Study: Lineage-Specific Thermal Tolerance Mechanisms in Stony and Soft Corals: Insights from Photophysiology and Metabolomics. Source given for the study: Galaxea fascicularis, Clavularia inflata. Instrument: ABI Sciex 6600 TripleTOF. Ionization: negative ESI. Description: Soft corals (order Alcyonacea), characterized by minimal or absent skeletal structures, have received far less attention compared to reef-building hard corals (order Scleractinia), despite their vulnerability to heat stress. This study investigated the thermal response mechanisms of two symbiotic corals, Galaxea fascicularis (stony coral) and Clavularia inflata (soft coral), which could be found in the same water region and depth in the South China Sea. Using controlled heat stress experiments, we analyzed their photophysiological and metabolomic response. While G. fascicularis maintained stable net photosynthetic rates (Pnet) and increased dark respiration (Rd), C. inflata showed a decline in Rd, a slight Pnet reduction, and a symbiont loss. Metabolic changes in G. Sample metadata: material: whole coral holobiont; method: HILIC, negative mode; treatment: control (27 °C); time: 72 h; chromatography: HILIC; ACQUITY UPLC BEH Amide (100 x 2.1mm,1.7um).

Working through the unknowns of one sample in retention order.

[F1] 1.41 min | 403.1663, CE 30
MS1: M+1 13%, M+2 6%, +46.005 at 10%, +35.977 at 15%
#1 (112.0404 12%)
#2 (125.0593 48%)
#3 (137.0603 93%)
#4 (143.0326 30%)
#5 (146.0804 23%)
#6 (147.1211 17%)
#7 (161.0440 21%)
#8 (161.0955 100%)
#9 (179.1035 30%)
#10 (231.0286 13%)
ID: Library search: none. No formula scored well. By mass alone: 112.0404 C5H6NO2-.

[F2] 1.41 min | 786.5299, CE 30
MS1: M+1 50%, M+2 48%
#1 (750.5500 47%) (C43H76NO9- (loss of HCl))
#2 (786.5318 100%) (precursor)
ID: Tentative composition C43H77ClNO9-. Confidence 0.68.

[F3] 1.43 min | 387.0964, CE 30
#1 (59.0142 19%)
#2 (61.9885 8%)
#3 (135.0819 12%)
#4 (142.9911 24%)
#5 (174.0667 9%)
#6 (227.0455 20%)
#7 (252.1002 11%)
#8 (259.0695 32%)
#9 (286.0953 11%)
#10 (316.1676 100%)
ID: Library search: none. No formula scored well. By mass alone: 135.0819 C9H11O-, 59.0142 C2H3O2-. The spectrum may be mixed.

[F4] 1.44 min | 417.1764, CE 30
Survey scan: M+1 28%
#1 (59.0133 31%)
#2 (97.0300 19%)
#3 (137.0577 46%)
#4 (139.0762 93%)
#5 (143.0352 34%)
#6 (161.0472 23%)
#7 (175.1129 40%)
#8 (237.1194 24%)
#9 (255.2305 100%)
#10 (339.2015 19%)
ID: Tentative composition C19H29O10-.

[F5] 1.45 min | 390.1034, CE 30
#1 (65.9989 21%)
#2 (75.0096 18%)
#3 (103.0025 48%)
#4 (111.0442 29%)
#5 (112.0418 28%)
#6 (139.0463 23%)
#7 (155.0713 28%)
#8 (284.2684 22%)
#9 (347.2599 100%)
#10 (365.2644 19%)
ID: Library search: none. No formula scored well. By mass alone: 75.0096 C2H3O3-. The spectrum may be mixed.

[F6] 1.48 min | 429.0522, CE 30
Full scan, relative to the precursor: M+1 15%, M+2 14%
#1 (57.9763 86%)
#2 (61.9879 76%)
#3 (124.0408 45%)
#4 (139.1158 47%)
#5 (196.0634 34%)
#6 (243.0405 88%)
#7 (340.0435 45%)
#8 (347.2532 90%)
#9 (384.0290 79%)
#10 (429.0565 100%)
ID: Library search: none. No formula scored well. By mass alone: 124.0408 C6H6NO2-.

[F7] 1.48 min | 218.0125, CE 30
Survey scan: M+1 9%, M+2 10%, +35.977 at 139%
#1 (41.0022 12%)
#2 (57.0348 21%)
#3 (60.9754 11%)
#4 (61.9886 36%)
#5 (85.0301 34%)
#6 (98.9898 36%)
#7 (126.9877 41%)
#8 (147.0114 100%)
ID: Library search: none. No formula scored well. By mass alone: 85.0301 C4H5O2-, 57.0348 C3H5O-.

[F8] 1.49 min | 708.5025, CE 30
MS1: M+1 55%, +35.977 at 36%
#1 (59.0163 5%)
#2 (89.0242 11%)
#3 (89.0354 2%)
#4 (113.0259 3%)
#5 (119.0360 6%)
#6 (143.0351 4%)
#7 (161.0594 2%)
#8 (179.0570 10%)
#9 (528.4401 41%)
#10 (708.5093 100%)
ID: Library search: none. No formula scored well. Precursor loses C6H12O6 to 528.4401. By mass alone: 89.0242 C3H5O3-. Possible markers: 89.0242 (lactate).
